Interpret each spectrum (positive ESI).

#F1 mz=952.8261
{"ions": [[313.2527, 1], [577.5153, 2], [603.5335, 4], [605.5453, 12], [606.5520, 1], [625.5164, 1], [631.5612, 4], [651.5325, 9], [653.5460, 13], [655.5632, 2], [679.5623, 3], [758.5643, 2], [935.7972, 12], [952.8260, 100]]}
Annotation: The ion is C61H110NO6+. Retention time: 640 s.

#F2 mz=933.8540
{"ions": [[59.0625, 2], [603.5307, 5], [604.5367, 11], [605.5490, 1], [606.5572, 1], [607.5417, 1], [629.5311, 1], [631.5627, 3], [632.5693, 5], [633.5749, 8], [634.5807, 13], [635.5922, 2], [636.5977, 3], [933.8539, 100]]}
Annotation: Ion formula probably C58H113N2O6+. Another ion of the same compound would help confirm this. Retention time: 657 s.
Fragment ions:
m/z 933.8539 C58H113N2O6+ precursor
m/z 636.5977 C40H78NO4+
m/z 634.5807 C40H76NO4+
m/z 633.5749 C36H77N2O6+
m/z 607.5417 C37H71N2O4+
m/z 603.5307 C34H71N2O6+

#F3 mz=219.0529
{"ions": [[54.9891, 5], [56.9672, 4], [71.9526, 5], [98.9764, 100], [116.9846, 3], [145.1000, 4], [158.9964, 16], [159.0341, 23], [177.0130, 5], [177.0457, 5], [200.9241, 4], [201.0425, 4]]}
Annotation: Likely metal adduct ion. Retention time: 668 s.

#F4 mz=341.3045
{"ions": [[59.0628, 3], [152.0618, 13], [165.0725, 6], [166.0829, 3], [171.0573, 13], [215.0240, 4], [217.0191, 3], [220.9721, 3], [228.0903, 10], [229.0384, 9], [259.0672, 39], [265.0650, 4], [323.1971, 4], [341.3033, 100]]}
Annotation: No formula scored well. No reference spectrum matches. Retention time: 676 s.

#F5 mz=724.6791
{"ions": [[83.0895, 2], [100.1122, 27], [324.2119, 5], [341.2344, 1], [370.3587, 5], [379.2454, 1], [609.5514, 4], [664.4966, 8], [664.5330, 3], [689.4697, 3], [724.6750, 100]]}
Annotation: Small ions: 100.1122 C6H14N+. Ranked ion formulas (unconfirmed): C45H90NO5+ (score 0.48, explains 54%). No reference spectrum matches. Retention time: 678 s.

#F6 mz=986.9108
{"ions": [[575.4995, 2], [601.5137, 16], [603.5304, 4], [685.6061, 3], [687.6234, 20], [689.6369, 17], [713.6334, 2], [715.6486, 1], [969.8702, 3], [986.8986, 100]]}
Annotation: The ion is C63H120NO6+. This scan alone may not settle the call. Retention time: 686 s.

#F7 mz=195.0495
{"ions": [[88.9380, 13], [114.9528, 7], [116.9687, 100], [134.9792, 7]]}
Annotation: Likely inorganic or metal-containing ion. Retention time: 770 s.

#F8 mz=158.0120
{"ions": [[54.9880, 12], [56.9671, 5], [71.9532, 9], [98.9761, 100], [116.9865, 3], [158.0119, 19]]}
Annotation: Likely inorganic or metal-containing ion. Retention time: 778 s.

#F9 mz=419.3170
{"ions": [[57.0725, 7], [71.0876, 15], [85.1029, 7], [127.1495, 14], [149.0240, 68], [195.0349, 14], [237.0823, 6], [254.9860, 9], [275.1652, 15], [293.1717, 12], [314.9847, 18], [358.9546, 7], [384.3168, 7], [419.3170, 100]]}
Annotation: Ion formula probably C26H43O4+. Retention time: 780 s.

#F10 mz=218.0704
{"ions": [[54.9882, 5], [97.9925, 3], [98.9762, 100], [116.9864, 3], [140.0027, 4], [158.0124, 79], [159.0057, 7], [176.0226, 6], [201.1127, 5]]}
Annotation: Reads as calcium adduct ion (CaC7H16NO4+). Retention time: 911 s.

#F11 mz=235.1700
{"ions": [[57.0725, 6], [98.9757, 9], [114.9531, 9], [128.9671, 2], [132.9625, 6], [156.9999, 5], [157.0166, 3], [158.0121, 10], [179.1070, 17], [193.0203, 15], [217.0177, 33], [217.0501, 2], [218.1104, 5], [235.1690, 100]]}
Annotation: C15H23O2+; most likely C15H22O2 as [M+H]+. No structure assigned. Retention time: 935 s.

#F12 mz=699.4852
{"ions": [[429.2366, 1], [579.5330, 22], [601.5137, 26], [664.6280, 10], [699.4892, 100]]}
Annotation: Ion formula probably C37H73NaO8P+. This scan alone may not settle the call. Retention time: 968 s.
Fragment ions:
m/z 699.4892 C37H73NaO8P+ precursor
m/z 601.5137 C37H70NaO4+ loss of H3PO4
m/z 579.5330 C35H72NaO4+ loss of C2HO4P

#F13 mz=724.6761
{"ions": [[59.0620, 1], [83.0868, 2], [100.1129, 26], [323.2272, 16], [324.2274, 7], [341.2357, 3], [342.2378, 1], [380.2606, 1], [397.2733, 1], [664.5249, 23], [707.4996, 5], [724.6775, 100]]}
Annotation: Small ions: 100.1129 C6H14N+, 83.0868 C6H11+. No formula scored well. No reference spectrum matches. Retention time: 973 s.

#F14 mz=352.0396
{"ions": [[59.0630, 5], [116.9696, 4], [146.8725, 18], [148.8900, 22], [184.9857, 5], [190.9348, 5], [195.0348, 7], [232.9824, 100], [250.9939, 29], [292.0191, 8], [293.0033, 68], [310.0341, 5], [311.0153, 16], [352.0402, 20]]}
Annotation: Ranked ion formulas (unconfirmed): C14H14N3O4S2+ (score 0.15, explains 69%). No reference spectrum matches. Retention time: 979 s.

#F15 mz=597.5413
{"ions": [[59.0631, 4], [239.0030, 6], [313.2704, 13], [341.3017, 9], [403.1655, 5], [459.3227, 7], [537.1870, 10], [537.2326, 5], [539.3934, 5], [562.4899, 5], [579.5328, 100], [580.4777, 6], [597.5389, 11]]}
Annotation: Ion formula probably C37H73O5+. Retention time: 990 s.
Fragment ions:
m/z 579.5328 C37H71O4+ loss of H2O

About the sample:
Organism: Homo sapiens
Study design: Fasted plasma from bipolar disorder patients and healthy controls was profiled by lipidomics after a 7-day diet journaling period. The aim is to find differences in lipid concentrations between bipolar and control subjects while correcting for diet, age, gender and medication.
Method: positive mode QTOF
Clinical group: healthy control
Material: fasted plasma
Dataset: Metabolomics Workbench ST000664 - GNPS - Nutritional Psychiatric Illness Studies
